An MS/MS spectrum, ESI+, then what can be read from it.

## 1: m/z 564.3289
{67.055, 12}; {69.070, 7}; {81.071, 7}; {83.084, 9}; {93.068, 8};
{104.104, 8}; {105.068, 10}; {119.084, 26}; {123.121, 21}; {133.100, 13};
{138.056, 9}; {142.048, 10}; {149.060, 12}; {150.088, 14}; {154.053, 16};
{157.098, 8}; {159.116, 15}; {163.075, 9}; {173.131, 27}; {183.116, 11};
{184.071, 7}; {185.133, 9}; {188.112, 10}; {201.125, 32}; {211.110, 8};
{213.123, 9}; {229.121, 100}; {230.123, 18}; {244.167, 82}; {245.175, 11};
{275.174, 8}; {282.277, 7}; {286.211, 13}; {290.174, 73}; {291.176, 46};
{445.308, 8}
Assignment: Fragments with one fitting formula: 83.084 C6H11+, 81.071 C6H9+, 69.070 C5H9+, 67.055 C5H7+. Retention 238 s.

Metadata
Organism listed for the study: Marine sponges, algae and tunicates
Preparation in this study: Ethanol extracts partitioned with n-BuOH, analysed by UPLC-QTOF-MS/MS (Agilent 6545); pure compounds run as authentic standards.
Study design: The study prioritised one sponge extract containing a new alkaloid family.
Sample: extract: n-BuOH partition of EtOH extract; method: UPLC-QTOF MS/MS, Agilent 6545; material: marine sponge n-BuOH extract
Dataset: Marine Specimens Lab
Repository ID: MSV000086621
